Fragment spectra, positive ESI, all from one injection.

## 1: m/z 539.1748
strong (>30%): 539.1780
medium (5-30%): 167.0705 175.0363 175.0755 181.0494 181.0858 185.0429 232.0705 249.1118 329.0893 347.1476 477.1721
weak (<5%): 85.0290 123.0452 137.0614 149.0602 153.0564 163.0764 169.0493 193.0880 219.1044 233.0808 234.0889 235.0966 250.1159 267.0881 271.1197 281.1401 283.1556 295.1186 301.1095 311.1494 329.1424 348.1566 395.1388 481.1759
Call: C25H31O13+; most likely C25H30O13 as [M+H]+. No structure assigned. A better scan would help confirm this. (p = 0.77). tR 129 s.
Peaks:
  m/z 85.0290 C4H5O2+
  m/z 123.0452 C7H7O2+
  m/z 149.0602 C9H9O2+
  m/z 163.0764 C10H11O2+
  m/z 167.0705 C9H11O3+
  m/z 169.0493 C8H9O4+
  m/z 175.0755 C11H11O2+
  m/z 181.0494 C9H9O4+
  m/z 181.0858 C10H13O3+
  m/z 185.0429 C8H9O5+
  m/z 233.0808 C13H13O4+
  m/z 235.0966 C13H15O4+
  m/z 249.1118 C14H17O4+
  m/z 267.0881 C13H15O6+
  m/z 271.1197 C13H19O6+
  m/z 281.1401 C15H21O5+
  m/z 283.1556 C15H23O5+
  m/z 295.1186 C15H19O6+
  m/z 301.1095 C17H17O5+
  m/z 311.1494 C16H23O6+
  m/z 329.0893 C14H17O9+
  m/z 347.1476 C19H23O6+ (C6H8O7 lost)
  m/z 477.1721 C24H29O10+ (CH2O3 lost)
  m/z 539.1780 precursor

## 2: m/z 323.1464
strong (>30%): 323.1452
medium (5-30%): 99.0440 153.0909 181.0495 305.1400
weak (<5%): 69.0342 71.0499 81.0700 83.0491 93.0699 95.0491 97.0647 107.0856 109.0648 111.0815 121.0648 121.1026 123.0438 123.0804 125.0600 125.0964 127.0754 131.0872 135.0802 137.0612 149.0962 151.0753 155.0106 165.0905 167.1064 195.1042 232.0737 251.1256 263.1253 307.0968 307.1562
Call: C15H24NaO6+; most likely C15H24O6 as [M+Na]+. No structure assigned. A better scan would help confirm this. (p = 0.79). tR 129 s.
Peaks:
  m/z 69.0342 C4H5O+
  m/z 71.0499 C4H7O+
  m/z 81.0700 C6H9+
  m/z 83.0491 C5H7O+
  m/z 93.0699 C7H9+
  m/z 95.0491 C6H7O+
  m/z 97.0647 C6H9O+
  m/z 99.0440 C5H7O2+
  m/z 107.0856 C8H11+
  m/z 109.0648 C7H9O+
  m/z 111.0815 C7H11O+
  m/z 121.0648 C8H9O+
  m/z 123.0438 C7H7O2+
  m/z 125.0600 C7H9O2+ (C8H15NaO4 lost)
  m/z 127.0754 C7H11O2+ (C8H13NaO4 lost)
  m/z 131.0872 C10H11+ (C5H13NaO6 lost)
  m/z 137.0612 C8H9O2+ (C7H15NaO4 lost)
  m/z 149.0962 C10H13O+ (C5H11NaO5 lost)
  m/z 151.0753 C9H11O2+ (C6H13NaO4 lost)
  m/z 153.0909 C9H13O2+ (C6H11NaO4 lost)
  m/z 165.0905 C10H13O2+ (C5H11NaO4 lost)
  m/z 167.1064 C10H15O2+ (C5H9NaO4 lost)
  m/z 181.0495 C9H9O4+ (C6H15NaO2 lost)
  m/z 263.1253 C13H20NaO4+ (C2H4O2 lost)
  m/z 323.1452 precursor

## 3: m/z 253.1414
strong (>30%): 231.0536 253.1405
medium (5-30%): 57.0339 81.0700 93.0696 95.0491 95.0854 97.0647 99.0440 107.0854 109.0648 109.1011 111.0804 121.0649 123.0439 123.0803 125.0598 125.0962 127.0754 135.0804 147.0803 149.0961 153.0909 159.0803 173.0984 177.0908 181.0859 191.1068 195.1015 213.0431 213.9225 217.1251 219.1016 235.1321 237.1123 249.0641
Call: Ion formula probably C14H21O4+. A better scan would help confirm this. (p = 0.72). tR 129 s.
Peaks:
  m/z 57.0339 C3H5O+ (C11H16O3 lost)
  m/z 81.0700 C6H9+ (C8H12O4 lost)
  m/z 93.0696 C7H9+ (C7H12O4 lost)
  m/z 95.0491 C6H7O+ (C8H14O3 lost)
  m/z 95.0854 C7H11+ (C7H10O4 lost)
  m/z 97.0647 C6H9O+ (C8H12O3 lost)
  m/z 99.0440 C5H7O2+ (C9H14O2 lost)
  m/z 107.0854 C8H11+ (C6H10O4 lost)
  m/z 109.0648 C7H9O+ (C7H12O3 lost)
  m/z 109.1011 C8H13+ (C6H8O4 lost)
  m/z 111.0804 C7H11O+ (C7H10O3 lost)
  m/z 121.0649 C8H9O+ (C6H12O3 lost)
  m/z 123.0439 C7H7O2+ (C7H14O2 lost)
  m/z 125.0598 C7H9O2+ (C7H12O2 lost)
  m/z 127.0754 C7H11O2+ (C7H10O2 lost)
  m/z 147.0803 C10H11O+ (C4H10O3 lost)
  m/z 149.0961 C10H13O+ (C4H8O3 lost)
  m/z 153.0909 C9H13O2+ (C5H8O2 lost)
  m/z 159.0803 C11H11O+ (C3H10O3 lost)
  m/z 177.0908 C11H13O2+ (C3H8O2 lost)
  m/z 181.0859 C10H13O3+ (C4H8O lost)
  m/z 191.1068 C12H15O2+ (C2H6O2 lost)
  m/z 195.1015 C11H15O3+ (C3H6O lost)
  m/z 219.1016 C13H15O3+ (CH6O lost)
  m/z 235.1321 C14H19O3+ (H2O lost)
  m/z 237.1123 C13H17O4+ (CH4 lost)
  m/z 253.1405 precursor

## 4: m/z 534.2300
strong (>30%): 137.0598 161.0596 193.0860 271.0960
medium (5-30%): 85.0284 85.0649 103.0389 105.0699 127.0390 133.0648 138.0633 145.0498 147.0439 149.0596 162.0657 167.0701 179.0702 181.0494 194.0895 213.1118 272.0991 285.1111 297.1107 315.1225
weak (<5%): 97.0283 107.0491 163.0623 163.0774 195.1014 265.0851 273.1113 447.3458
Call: C27H36NO10+; most likely C27H32O10 as [M+NH4]+. No structure assigned. (p = 0.78). tR 129 s.
Structure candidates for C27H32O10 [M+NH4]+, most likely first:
  COc1cc(C(O)C(CO)Oc2ccc(C(O)C(CO)c3ccc(O)c(OC)c3)cc2OC)ccc1O (0.18)
  other (0.82)
Peaks:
  m/z 85.0284 C4H5O2+
  m/z 85.0649 C5H9O+
  m/z 97.0283 C5H5O2+
  m/z 103.0389 C4H7O3+
  m/z 105.0699 C8H9+
  m/z 127.0390 C6H7O3+
  m/z 133.0648 C9H9O+
  m/z 137.0598 C8H9O2+
  m/z 145.0498 C6H9O4+
  m/z 147.0439 C9H7O2+
  m/z 149.0596 C9H9O2+
  m/z 161.0596 C10H9O2+
  m/z 167.0701 C9H11O3+
  m/z 179.0702 C10H11O3+
  m/z 181.0494 C9H9O4+
  m/z 193.0860 C11H13O3+
  m/z 195.1014 C11H15O3+
  m/z 213.1118 C11H17O4+
  m/z 265.0851 C17H13O3+
  m/z 271.0960 C16H15O4+
  m/z 273.1113 C16H17O4+
  m/z 285.1111 C17H17O4+
  m/z 297.1107 C18H17O4+
  m/z 315.1225 C18H19O5+

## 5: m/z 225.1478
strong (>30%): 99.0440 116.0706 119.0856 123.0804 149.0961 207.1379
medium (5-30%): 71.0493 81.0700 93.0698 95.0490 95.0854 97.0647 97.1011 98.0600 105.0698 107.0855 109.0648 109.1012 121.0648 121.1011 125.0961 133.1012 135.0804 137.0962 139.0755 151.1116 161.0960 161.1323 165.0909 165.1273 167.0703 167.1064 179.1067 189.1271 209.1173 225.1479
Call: C13H21O3+; most likely C13H20O3 as [M+H]+. No structure assigned. (p = 0.89). tR 130 s.
Peaks:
  m/z 71.0493 C4H7O+ (C9H14O2 lost)
  m/z 81.0700 C6H9+ (C7H12O3 lost)
  m/z 93.0698 C7H9+ (C6H12O3 lost)
  m/z 95.0490 C6H7O+ (C7H14O2 lost)
  m/z 95.0854 C7H11+ (C6H10O3 lost)
  m/z 97.0647 C6H9O+ (C7H12O2 lost)
  m/z 97.1011 C7H13+ (C6H8O3 lost)
  m/z 99.0440 C5H7O2+ (C8H14O lost)
  m/z 105.0698 C8H9+ (C5H12O3 lost)
  m/z 107.0855 C8H11+ (C5H10O3 lost)
  m/z 109.0648 C7H9O+ (C6H12O2 lost)
  m/z 109.1012 C8H13+ (C5H8O3 lost)
  m/z 119.0856 C9H11+ (C4H10O3 lost)
  m/z 121.0648 C8H9O+ (C5H12O2 lost)
  m/z 133.1012 C10H13+ (C3H8O3 lost)
  m/z 137.0962 C9H13O+ (C4H8O2 lost)
  m/z 139.0755 C8H11O2+ (C5H10O lost)
  m/z 149.0961 C10H13O+ (C3H8O2 lost)
  m/z 151.1116 C10H15O+ (C3H6O2 lost)
  m/z 161.0960 C11H13O+ (C2H8O2 lost)
  m/z 161.1323 C12H17+ (CH2O2 + H2O lost)
  m/z 165.0909 C10H13O2+ (C3H8O lost)
  m/z 165.1273 C11H17O+ (C2H4O2 lost)
  m/z 167.0703 C9H11O3+ (C4H10 lost)
  m/z 167.1064 C10H15O2+ (C3H6O lost)
  m/z 179.1067 C11H15O2+ (C2H6O lost)
  m/z 189.1271 C13H17O+ (2 H2O lost)
  m/z 207.1379 C13H19O2+ (H2O lost)
  m/z 209.1173 C12H17O3+ (CH4 lost)
  m/z 225.1479 precursor

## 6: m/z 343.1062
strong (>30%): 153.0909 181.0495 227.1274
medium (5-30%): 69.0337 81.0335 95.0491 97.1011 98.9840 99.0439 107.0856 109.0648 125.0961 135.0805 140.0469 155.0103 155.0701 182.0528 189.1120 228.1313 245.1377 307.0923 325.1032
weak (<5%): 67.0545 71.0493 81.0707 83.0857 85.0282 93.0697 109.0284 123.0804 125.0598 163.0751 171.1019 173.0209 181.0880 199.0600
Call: Ion formula probably C15H19O9+. (p = 0.75). tR 130 s.
Peaks:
  m/z 69.0337 C4H5O+
  m/z 81.0335 C5H5O+
  m/z 85.0282 C4H5O2+
  m/z 93.0697 C7H9+
  m/z 95.0491 C6H7O+
  m/z 97.1011 C7H13+
  m/z 99.0439 C5H7O2+
  m/z 107.0856 C8H11+
  m/z 109.0648 C7H9O+
  m/z 153.0909 C9H13O2+ (C6H6O7 lost)
  m/z 155.0701 C8H11O3+ (C7H8O6 lost)
  m/z 163.0751 C10H11O2+ (C5H8O7 lost)
  m/z 171.1019 C9H15O3+ (C6H4O6 lost)
  m/z 181.0495 C9H9O4+ (C6H10O5 lost)
  m/z 199.0600 C9H11O5+ (C6H8O4 lost)
  m/z 227.1274 C12H19O4+ (C3O5 lost)

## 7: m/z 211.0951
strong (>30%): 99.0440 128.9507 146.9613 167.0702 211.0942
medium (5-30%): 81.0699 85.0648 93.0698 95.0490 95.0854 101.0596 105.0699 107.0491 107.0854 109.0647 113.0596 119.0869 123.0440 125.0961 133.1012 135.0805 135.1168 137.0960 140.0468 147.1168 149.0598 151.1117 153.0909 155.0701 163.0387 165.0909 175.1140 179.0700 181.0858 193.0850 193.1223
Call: Ion formula probably C11H15O4+. (p = 0.71). tR 130 s.
Peaks:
  m/z 81.0699 C6H9+ (C5H6O4 lost)
  m/z 85.0648 C5H9O+ (C6H6O3 lost)
  m/z 93.0698 C7H9+ (C4H6O4 lost)
  m/z 95.0490 C6H7O+ (C5H8O3 lost)
  m/z 95.0854 C7H11+ (C4H4O4 lost)
  m/z 99.0440 C5H7O2+ (C6H8O2 lost)
  m/z 101.0596 C5H9O2+ (C6H6O2 lost)
  m/z 105.0699 C8H9+ (C3H6O4 lost)
  m/z 107.0491 C7H7O+ (C4H8O3 lost)
  m/z 107.0854 C8H11+ (C3H4O4 lost)
  m/z 109.0647 C7H9O+ (C4H6O3 lost)
  m/z 113.0596 C6H9O2+ (C5H6O2 lost)
  m/z 119.0869 C9H11+ (C2H4O4 lost)
  m/z 123.0440 C7H7O2+ (C4H8O2 lost)
  m/z 133.1012 C10H13+ (CH2O4 lost)
  m/z 137.0960 C9H13O+ (C2H2O3 lost)
  m/z 149.0598 C9H9O2+ (C2H6O2 lost)
  m/z 153.0909 C9H13O2+ (C2H2O2 lost)
  m/z 155.0701 C8H11O3+ (C3H4O lost)
  m/z 163.0387 C9H7O3+ (C2H8O lost)
  m/z 165.0909 C10H13O2+ (CH2O2 lost)
  m/z 167.0702 C9H11O3+ (C2H4O lost)
  m/z 179.0700 C10H11O3+ (CH4O lost)
  m/z 181.0858 C10H13O3+ (CH2O lost)
  m/z 193.0850 C11H13O3+ (H2O lost)
  m/z 211.0942 precursor

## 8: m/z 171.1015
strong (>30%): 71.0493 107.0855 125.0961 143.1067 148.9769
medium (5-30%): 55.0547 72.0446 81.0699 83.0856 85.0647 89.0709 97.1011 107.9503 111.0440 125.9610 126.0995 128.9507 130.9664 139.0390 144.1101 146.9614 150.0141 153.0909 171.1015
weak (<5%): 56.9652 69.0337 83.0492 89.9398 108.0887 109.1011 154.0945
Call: C9H15O3+; most likely C9H14O3 as [M+H]+. No structure assigned. (p = 0.89). tR 130 s.
Peaks:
  m/z 55.0547 C4H7+ (C5H8O3 lost)
  m/z 71.0493 C4H7O+ (C5H8O2 lost)
  m/z 81.0699 C6H9+ (C3H6O3 lost)
  m/z 83.0492 C5H7O+ (C4H8O2 lost)
  m/z 83.0856 C6H11+ (C3H4O3 lost)
  m/z 85.0647 C5H9O+ (C4H6O2 lost)
  m/z 97.1011 C7H13+ (C2H2O3 lost)
  m/z 107.0855 C8H11+ (CH2O2 + H2O lost)
  m/z 111.0440 C6H7O2+ (C3H8O lost)
  m/z 143.1067 C8H15O2+ (CO lost)
  m/z 153.0909 C9H13O2+ (H2O lost)
  m/z 171.1015 precursor

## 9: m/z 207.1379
strong (>30%): 71.0493 84.9597 93.0698 99.0439 107.0855 120.0808 121.0649 123.0804 125.0961 133.1012 149.0961 151.1117 207.1379
medium (5-30%): 69.0337 81.0699 85.0647 91.0541 95.0490 95.0854 105.0698 109.0647 109.1012 119.0855 121.1011 131.0856 135.0805 143.9968 147.1168 148.0774 149.0598 153.0910 163.0753 171.1015 173.1324 189.1274 191.1431
Call: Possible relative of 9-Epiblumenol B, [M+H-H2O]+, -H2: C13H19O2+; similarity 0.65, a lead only. Candidate ion formulas, none certain: C13H19O2+ 0.74. Under C13H19O2+: fragment formulas: 189.1274 C13H17O+, 163.0753 C10H11O2+, 153.0910 C9H13O2+, 151.1117 C10H15O+, 149.0961 C10H13O+, 149.0598 C9H9O2+, 147.1168 C11H15+, 133.1012 C10H13+, 131.0856 C10H11+, 121.0649 C8H9O+, 119.0855 C9H11+, 109.1012 C8H13+, 109.0647 C7H9O+, 107.0855 C8H11+, 105.0698 C8H9+, 99.0439 C5H7O2+, 95.0854 C7H11+, 95.0490 C6H7O+, 93.0698 C7H9+, 91.0541 C7H7+, 85.0647 C5H9O+, 81.0699 C6H9+, 71.0493 C4H7O+, 69.0337 C4H5O+. Neutral losses: H2O to 189.1274, C2H4O2 to 147.1168. tR 131 s.

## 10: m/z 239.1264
strong (>30%): 95.0491 97.0648 99.0440 111.0805 123.0804 135.0806 239.1293
medium (5-30%): 71.0494 81.0699 93.0698 95.0855 107.0854 109.0648 111.0440 119.0869 125.0598 125.0976 137.0962 139.0755 141.0911 149.0960 153.0912 161.0959 163.1115 165.0909 167.0703 177.0910 179.1092 181.0861 181.1223 203.1066 205.0863 205.1225 221.1173 223.0968 223.1325
Call: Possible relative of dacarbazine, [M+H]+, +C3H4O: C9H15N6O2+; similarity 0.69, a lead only. Candidate ion formulas, none certain: C13H19O4+ 0.79. Top candidate: [M+H]+ of C13H18O4. Under C13H19O4+: peaks explained: 223.0968 C12H15O4+, 221.1173 C13H17O3+, 205.0863 C12H13O3+, 203.1066 C13H15O2+, 181.1223 C11H17O2+, 181.0861 C10H13O3+, 177.0910 C11H13O2+, 167.0703 C9H11O3+, 165.0909 C10H13O2+, 163.1115 C11H15O+, 161.0959 C11H13O+, 153.0912 C9H13O2+, 149.0960 C10H13O+, 141.0911 C8H13O2+, 139.0755 C8H11O2+, 137.0962 C9H13O+, 125.0598 C7H9O2+, 119.0869 C9H11+, 111.0805 C7H11O+, 111.0440 C6H7O2+, 109.0648 C7H9O+, 107.0854 C8H11+, 99.0440 C5H7O2+, 97.0648 C6H9O+, 95.0855 C7H11+, 95.0491 C6H7O+, 93.0698 C7H9+, 81.0699 C6H9+, 71.0494 C4H7O+. Neutral losses: H2O to 221.1173, 2 H2O to 203.1066, C5H8O4 to 107.0854, C6H10O4 to 93.0698. tR 131 s.

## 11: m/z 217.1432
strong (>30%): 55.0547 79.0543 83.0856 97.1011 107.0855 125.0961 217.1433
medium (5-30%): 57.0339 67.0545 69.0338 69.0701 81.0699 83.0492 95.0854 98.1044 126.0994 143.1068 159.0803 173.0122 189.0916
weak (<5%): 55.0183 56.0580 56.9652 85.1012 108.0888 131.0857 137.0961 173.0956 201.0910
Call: A weak lead: MG 8:0;O, C11H22O5, [M+H-H2O]+. (p = 0.77). tR 131 s.
Peaks:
  m/z 55.0547 C4H7+ (C7H14O4 lost)
  m/z 57.0339 C3H5O+ (C8H16O3 lost)
  m/z 67.0545 C5H7+ (C6H14O4 lost)
  m/z 69.0338 C4H5O+ (C7H16O3 lost)
  m/z 69.0701 C5H9+ (C6H12O4 lost)
  m/z 79.0543 C6H7+ (C5H14O4 lost)
  m/z 81.0699 C6H9+ (C5H12O4 lost)
  m/z 83.0492 C5H7O+ (C6H14O3 lost)
  m/z 83.0856 C6H11+ (C5H10O4 lost)
  m/z 95.0854 C7H11+ (C4H10O4 lost)
  m/z 97.1011 C7H13+ (C4H8O4 lost)
  m/z 107.0855 C8H11+ (C3H10O4 lost)
  m/z 131.0857 C10H11+ (CH10O4 lost)
  m/z 143.1068 C8H15O2+ (C3H6O2 lost)
  m/z 217.1433 precursor

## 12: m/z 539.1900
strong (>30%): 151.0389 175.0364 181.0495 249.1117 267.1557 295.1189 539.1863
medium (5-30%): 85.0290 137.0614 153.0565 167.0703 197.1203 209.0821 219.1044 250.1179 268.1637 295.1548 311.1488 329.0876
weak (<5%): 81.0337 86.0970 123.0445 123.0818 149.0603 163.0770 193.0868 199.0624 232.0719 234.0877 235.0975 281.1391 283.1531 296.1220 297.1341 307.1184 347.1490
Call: C27H32NaO10+; most likely C27H32O10 as [M+Na]+. No structure assigned. Another ion of the same compound would help confirm this. (p = 0.71). tR 131 s.
Peaks:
  m/z 81.0337 C5H5O+
  m/z 85.0290 C4H5O2+
  m/z 123.0445 C7H7O2+
  m/z 149.0603 C9H9O2+
  m/z 151.0389 C8H7O3+
  m/z 163.0770 C10H11O2+
  m/z 167.0703 C9H11O3+
  m/z 175.0364 C8H8NaO3+
  m/z 181.0495 C9H9O4+
  m/z 193.0868 C11H13O3+
  m/z 209.0821 C11H13O4+
  m/z 235.0975 C13H15O4+
  m/z 267.1557 C13H24NaO4+
  m/z 281.1391 C15H21O5+
  m/z 295.1189 C15H19O6+
  m/z 295.1548 C16H23O5+
  m/z 297.1341 C15H21O6+
  m/z 539.1863 precursor

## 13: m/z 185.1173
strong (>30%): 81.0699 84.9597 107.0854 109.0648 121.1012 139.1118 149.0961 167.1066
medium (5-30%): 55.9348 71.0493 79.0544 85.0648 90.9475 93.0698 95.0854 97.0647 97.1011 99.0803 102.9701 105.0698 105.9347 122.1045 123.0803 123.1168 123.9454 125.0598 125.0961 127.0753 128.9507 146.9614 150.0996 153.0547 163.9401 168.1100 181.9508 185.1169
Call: Composition C10H17O3+; not identified further. A better scan would help confirm this. (p = 0.98). tR 131 s.
Structure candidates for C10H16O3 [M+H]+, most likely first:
  1,6,6-trimethyl-2,7-dioxabicyclo[3.2.2]nonan-3-one, CC12CCC(CC(=O)O1)C(C)(C)O2 (0.07)
  5-exo-Hydroxy-1,2-campholide, CC12CC(O)C(CC(=O)O1)C2(C)C (0.03)
  other (0.90)
Peaks:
  m/z 71.0493 C4H7O+ (C6H10O2 lost)
  m/z 79.0544 C6H7+ (C4H10O3 lost)
  m/z 81.0699 C6H9+ (C4H8O3 lost)
  m/z 85.0648 C5H9O+ (C5H8O2 lost)
  m/z 93.0698 C7H9+ (C3H8O3 lost)
  m/z 95.0854 C7H11+ (C3H6O3 lost)
  m/z 97.0647 C6H9O+ (C4H8O2 lost)
  m/z 97.1011 C7H13+ (C3H4O3 lost)
  m/z 99.0803 C6H11O+ (C4H6O2 lost)
  m/z 105.0698 C8H9+ (C2H8O3 lost)
  m/z 107.0854 C8H11+ (C2H6O3 lost)
  m/z 109.0648 C7H9O+ (C3H8O2 lost)
  m/z 123.1168 C9H15+ (CH2O3 lost)
  m/z 125.0598 C7H9O2+ (C3H8O lost)
  m/z 127.0753 C7H11O2+ (C3H6O lost)
  m/z 139.1118 C9H15O+ (CH2O2 lost)
  m/z 149.0961 C10H13O+ (2 H2O lost)
  m/z 167.1066 C10H15O2+ (H2O lost)
  m/z 185.1169 precursor

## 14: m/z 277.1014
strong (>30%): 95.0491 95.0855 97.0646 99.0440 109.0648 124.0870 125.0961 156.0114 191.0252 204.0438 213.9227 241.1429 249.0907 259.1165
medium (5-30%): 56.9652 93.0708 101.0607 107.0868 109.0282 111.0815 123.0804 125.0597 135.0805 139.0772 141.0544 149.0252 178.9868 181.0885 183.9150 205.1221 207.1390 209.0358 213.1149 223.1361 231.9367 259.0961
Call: By mass alone: 107.0868 C8H11+, 93.0708 C7H9+. tR 132 s.

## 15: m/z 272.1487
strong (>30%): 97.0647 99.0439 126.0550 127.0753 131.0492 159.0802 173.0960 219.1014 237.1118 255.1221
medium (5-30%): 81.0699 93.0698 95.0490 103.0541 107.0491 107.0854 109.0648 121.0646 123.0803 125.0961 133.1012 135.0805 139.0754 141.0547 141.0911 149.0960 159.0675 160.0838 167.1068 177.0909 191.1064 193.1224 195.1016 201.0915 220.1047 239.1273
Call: Ion formula probably C13H22NO5+. (p = 0.78). tR 132 s.
Peaks:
  m/z 81.0699 C6H9+ (C7H13NO5 lost)
  m/z 93.0698 C7H9+ (C6H13NO5 lost)
  m/z 95.0490 C6H7O+ (C7H15NO4 lost)
  m/z 97.0647 C6H9O+ (C7H13NO4 lost)
  m/z 99.0439 C5H7O2+ (C8H15NO3 lost)
  m/z 103.0541 C8H7+ (C5H15NO5 lost)
  m/z 107.0491 C7H7O+ (C6H15NO4 lost)
  m/z 107.0854 C8H11+ (C5H11NO5 lost)
  m/z 109.0648 C7H9O+ (C6H13NO4 lost)
  m/z 121.0646 C8H9O+ (C5H13NO4 lost)
  m/z 127.0753 C7H11O2+ (C6H11NO3 lost)
  m/z 131.0492 C9H7O+ (C4H15NO4 lost)
  m/z 133.1012 C10H13+ (C3H9NO5 lost)
  m/z 139.0754 C8H11O2+ (C5H11NO3 lost)
  m/z 141.0547 C7H9O3+ (C6H13NO2 lost)
  m/z 141.0911 C8H13O2+ (C5H9NO3 lost)
  m/z 149.0960 C10H13O+ (C3H9NO4 lost)
  m/z 159.0802 C11H11O+ (C2H11NO4 lost)
  m/z 167.1068 C10H15O2+ (C3H7NO3 lost)
  m/z 173.0960 C12H13O+ (CH9NO4 lost)
  m/z 177.0909 C11H13O2+ (C2H9NO3 lost)
  m/z 191.1064 C12H15O2+ (CH7NO3 lost)
  m/z 193.1224 C12H17O2+ (CH5NO3 lost)
  m/z 195.1016 C11H15O3+ (C2H7NO2 lost)
  m/z 201.0915 C13H13O2+ (H9NO3 lost)
  m/z 219.1014 C13H15O3+ (2 H2O + NH3 lost)
  m/z 237.1118 C13H17O4+ (H2O + NH3 lost)
  m/z 255.1221 C13H19O5+ (NH3 lost)

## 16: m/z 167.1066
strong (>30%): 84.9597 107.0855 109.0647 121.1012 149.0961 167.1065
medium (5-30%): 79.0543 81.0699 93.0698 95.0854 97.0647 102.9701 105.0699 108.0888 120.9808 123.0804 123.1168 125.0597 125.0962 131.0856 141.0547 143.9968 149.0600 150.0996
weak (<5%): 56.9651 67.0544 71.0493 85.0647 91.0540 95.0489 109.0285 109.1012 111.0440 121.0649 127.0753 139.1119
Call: Composition C10H15O2+; not identified further. (p = 1.00). tR 132 s.
Peaks:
  m/z 71.0493 C4H7O+ (C6H8O lost)
  m/z 79.0543 C6H7+ (C4H8O2 lost)
  m/z 81.0699 C6H9+ (C4H6O2 lost)
  m/z 91.0540 C7H7+ (C3H8O2 lost)
  m/z 93.0698 C7H9+ (C3H6O2 lost)
  m/z 95.0854 C7H11+ (C3H4O2 lost)
  m/z 97.0647 C6H9O+ (C4H6O lost)
  m/z 105.0699 C8H9+ (C2H6O2 lost)
  m/z 107.0855 C8H11+ (C2H4O2 lost)
  m/z 109.0285 C6H5O2+ (C4H10 lost)
  m/z 109.0647 C7H9O+ (C3H6O lost)
  m/z 111.0440 C6H7O2+ (C4H8 lost)
  m/z 123.1168 C9H15+ (CO2 lost)
  m/z 125.0597 C7H9O2+ (C3H6 lost)
  m/z 131.0856 C10H11+ (2 H2O lost)
  m/z 149.0961 C10H13O+ (H2O lost)
  m/z 167.1065 precursor

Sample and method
Species: Homo sapiens
Mass spectrometer: Q Exactive
Preparation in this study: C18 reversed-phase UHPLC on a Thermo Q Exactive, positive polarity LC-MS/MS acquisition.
Material: feces
Method: C18 RP-UHPLC, positive mode, Q Exactive
Study: ONR HumanStudy
Repository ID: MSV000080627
